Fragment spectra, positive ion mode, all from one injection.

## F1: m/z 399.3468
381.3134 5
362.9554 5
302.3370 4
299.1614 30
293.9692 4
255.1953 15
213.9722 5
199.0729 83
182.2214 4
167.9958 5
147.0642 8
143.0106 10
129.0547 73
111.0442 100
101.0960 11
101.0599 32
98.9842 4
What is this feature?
Likely formula C24H46O4 ([M+H]+, ion C24H47O4+). Likely class: Fatty Acyls. RT 1.5 min.
Candidates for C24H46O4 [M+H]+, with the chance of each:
bis(7-methyloctyl) hexanedioate, CC(C)CCCCCCOC(=O)CCCCC(=O)OCCCCCCC(C)C 13%
bis(3,5,5-trimethylhexyl) hexanedioate, CC(CCOC(=O)CCCCC(=O)OCCC(C)CC(C)(C)C)CC(C)(C)C 5%
dinonyl hexanedioate, CCCCCCCCCOC(=O)CCCCC(=O)OCCCCCCCCC 4%
something else 78%
Peak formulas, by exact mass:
255.1953 C15H27O3+
129.0547 C6H9O3+
111.0442 C6H7O2+
101.0960 C6H13O+
101.0599 C5H9O2+

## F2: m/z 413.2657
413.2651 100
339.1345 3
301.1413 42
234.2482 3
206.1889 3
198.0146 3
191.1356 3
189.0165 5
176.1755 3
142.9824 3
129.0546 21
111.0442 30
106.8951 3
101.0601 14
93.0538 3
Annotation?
[M+Na]+ of C24H38O4; a weak lead is Dioctyl Phthalate, CCCCCCCCOC(=O)c1ccccc1C(=O)OCCCCCCCC or something close to it. Likely class: Benzene and substituted derivatives. RT 1.8 min.
Candidates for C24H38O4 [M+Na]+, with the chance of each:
Dioctyl Phthalate, CCCCCCCCOC(=O)c1ccccc1C(=O)OCCCCCCCC 13%
Bis(2-ethylhexyl) terephthalate, CCCCC(CC)COC(=O)c1ccc(C(=O)OCC(CC)CCCC)cc1 13%
bis(2-ethylhexyl) benzene-1,3-dicarboxylate, CCCCC(CC)COC(=O)c1cccc(C(=O)OCC(CC)CCCC)c1 13%
Diisooctyl phthalate, CC(C)CCCCCOC(=O)c1ccccc1C(=O)OCCCCCC(C)C 5%
something else 56%
Peak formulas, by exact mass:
413.2651 C24H38NaO4+ (precursor)
301.1413 C16H22NaO4+
189.0165 C8H6NaO4+
129.0546 C6H9O3+
111.0442 C6H7O2+
101.0601 C5H9O2+
93.0538 C3H9O3+

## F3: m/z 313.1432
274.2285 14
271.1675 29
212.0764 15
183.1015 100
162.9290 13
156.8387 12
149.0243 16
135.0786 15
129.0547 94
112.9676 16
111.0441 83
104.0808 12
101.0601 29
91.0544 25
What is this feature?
Tentative composition C19H21O4+. RT 1.9 min.
Peak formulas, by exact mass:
183.1015 C10H15O3+
149.0243 C8H5O3+
129.0547 C6H9O3+
111.0441 C6H7O2+
101.0601 C5H9O2+
91.0544 C7H7+

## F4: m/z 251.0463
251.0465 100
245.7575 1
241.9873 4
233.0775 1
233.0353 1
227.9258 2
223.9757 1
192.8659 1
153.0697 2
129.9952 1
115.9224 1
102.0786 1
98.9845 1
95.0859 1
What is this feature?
Likely inorganic or metal-containing ion. RT 1.9 min.

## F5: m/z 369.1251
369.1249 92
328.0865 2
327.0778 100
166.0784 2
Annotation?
Tentative composition C21H22O4P+. Likely class: Organic phosphoric acids and derivatives. RT 2.1 min.
Peak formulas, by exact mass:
369.1249 C21H22O4P+ (precursor)
327.0778 C18H16O4P+ (C3H6 lost)

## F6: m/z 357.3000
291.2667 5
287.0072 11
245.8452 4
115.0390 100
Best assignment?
Tentative composition C21H41O4+. Likely class: Fatty Acyls. RT 2.2 min.
Peak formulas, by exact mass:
115.0390 C5H7O3+

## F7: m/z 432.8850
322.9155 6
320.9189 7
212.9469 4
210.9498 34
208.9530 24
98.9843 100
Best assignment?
Likely inorganic or metal-containing ion. RT 2.3 min.

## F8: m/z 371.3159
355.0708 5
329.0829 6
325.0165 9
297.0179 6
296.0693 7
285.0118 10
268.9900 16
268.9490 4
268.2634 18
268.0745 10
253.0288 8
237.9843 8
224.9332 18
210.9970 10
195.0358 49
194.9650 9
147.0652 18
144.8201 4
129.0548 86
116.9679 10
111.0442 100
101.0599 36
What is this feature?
[M+H]+ of C22H42O4; a weak lead is Di(2-ethylhexyl) adipate, CCCCC(CC)COC(=O)CCCCC(=O)OCC(CC)CCCC or something close to it. Likely class: Fatty Acyls. RT 2.4 min.
Candidates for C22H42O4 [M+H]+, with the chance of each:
Di(2-ethylhexyl) adipate, CCCCC(CC)COC(=O)CCCCC(=O)OCC(CC)CCCC 37%
Dioctyl adipate, CCCCCCCCOC(=O)CCCCC(=O)OCCCCCCCC 5%
something else 58%
Peak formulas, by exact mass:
147.0652 C6H11O4+
129.0548 C6H9O3+
111.0442 C6H7O2+
101.0599 C5H9O2+

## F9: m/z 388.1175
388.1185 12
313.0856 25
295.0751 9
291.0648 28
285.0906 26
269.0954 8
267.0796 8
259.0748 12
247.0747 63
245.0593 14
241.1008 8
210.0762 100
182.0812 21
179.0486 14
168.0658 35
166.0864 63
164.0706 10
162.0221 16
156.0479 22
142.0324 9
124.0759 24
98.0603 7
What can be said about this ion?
[M+H]+ of C15H21N3O7S; probably O=C(O)CNC(=O)C(CS)NC(=O)CCC(NCc1ccco1)C(=O)O or a near isomer. Likely class: Carboxylic acids and derivatives. RT 2.5 min.
Candidates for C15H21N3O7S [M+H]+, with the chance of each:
O=C(O)CNC(=O)C(CS)NC(=O)CCC(NCc1ccco1)C(=O)O 72%
something else 28%
Peak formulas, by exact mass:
388.1185 C15H22N3O7S+ (precursor)
313.0856 C13H17N2O5S+ (C2H5NO2 lost)
295.0751 C13H15N2O4S+ (C2H7NO3 lost)
291.0648 C10H15N2O6S+ (C5H7NO lost)
285.0906 C12H17N2O4S+
269.0954 C12H17N2O3S+
267.0796 C12H15N2O3S+
259.0748 C10H15N2O4S+
247.0747 C9H15N2O4S+
245.0593 C9H13N2O4S+
241.1008 C11H17N2O2S+
210.0762 C10H12NO4+
182.0812 C9H12NO3+
168.0658 C8H10NO3+
166.0864 C9H12NO2+
164.0706 C9H10NO2+
162.0221 C5H8NO3S+
156.0479 C7H10NOS+
142.0324 C6H8NOS+
124.0759 C7H10NO+
98.0603 C5H8NO+

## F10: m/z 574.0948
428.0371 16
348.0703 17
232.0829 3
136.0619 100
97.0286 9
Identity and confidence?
Likely formula C16H25N5O14P2 ([M+H]+, ion C16H26N5O14P2+). Likely class: Purine nucleotides. RT 2.5 min.
Candidates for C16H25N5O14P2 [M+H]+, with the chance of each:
CC1OC(OP(=O)(O)OP(=O)(O)OCC2OC(n3cnc4c(N)ncnc43)C(O)C2O)C(O)C(O)C1O 17%
CC(OP(=O)(OCC1OC(n2cnc3c(N)ncnc32)C(O)C1O)OP(=O)(O)O)C(O)C(O)C(O)C=O 4%
something else 79%
Peak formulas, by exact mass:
428.0371 C10H16N5O10P2+
136.0619 C5H6N5+
97.0286 C5H5O2+

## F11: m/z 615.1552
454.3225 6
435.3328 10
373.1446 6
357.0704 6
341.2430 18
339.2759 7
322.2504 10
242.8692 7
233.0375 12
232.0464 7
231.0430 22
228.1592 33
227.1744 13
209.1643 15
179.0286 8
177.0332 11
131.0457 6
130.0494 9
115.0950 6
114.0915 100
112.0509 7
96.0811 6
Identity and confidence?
Tentative composition C20H32N4O16P+. RT 2.6 min.
Candidates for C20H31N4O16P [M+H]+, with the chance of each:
CMP-N-acetyl-beta-neuraminate, CC(=O)NC1C(O)CC(OP(=O)(O)OCC2OC(n3ccc(N)nc3=O)C(O)C2O)(C(=O)O)OC1C(O)C(O)CO 46%
something else 54%
Peak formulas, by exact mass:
373.1446 C12H25N2O11+
228.1592 C12H22NO3+
227.1744 C12H23N2O2+
209.1643 C12H21N2O+
131.0457 C4H7N2O3+
130.0494 C5H8NO3+
114.0915 C6H12NO+
112.0509 C4H6N3O+
96.0811 C6H10N+

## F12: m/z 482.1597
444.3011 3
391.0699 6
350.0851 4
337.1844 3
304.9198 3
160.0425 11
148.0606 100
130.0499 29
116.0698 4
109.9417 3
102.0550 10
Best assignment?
Small ions: 130.0499 C5H8NO3+, 102.0550 C4H8NO2+. Formula: undetermined. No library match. RT 2.6 min.

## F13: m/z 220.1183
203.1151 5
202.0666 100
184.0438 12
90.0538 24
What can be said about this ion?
Tentative composition C9H18NO5+. Some main peaks are unassigned, so the spectrum may be mixed. RT 2.6 min.

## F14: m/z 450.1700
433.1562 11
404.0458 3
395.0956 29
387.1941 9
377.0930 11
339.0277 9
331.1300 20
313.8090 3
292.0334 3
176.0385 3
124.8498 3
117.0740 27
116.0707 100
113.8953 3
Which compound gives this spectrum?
Small ions: 116.0707 C5H10NO2+. Tentative formulas, best first: C21H28N3O6S+ (51% of fragment height). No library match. RT 2.7 min.

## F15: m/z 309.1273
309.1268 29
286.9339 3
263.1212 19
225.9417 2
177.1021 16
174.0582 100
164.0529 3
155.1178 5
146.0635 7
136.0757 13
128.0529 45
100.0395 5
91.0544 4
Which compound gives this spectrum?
Likely benzylpenilloic acid, CC1(C)SC(CNC(=O)Cc2ccccc2)NC1C(=O)O (C15H20N2O3S, [M+H]+). Likely class: Carboxylic acids and derivatives. RT 2.7 min.
Candidates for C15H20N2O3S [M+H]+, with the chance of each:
benzylpenilloic acid, CC1(C)SC(CNC(=O)Cc2ccccc2)NC1C(=O)O 78%
something else 22%
Peak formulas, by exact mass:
309.1268 C15H21N2O3S+ (precursor)
263.1212 C14H19N2OS+ (CH2O2 lost)
177.1021 C10H13N2O+
174.0582 C7H12NO2S+ (*CC1NC(C(=O)O)C(C)(C)S1)
155.1178 C8H15N2O+
146.0635 C6H12NOS+
136.0757 C8H10NO+ (*NC(=O)Cc1ccccc1)
128.0529 C6H10NS+
100.0395 C4H6NO2+

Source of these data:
Species: Homo sapiens
MS platform: LTQ Orbitrap Velos
Time: 36 h
Strain: Calu-3
Treatment: mock infection
Method: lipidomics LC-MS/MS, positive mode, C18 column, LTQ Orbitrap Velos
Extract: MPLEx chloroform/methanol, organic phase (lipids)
Material: cultured lung cells, lipid extract
Project: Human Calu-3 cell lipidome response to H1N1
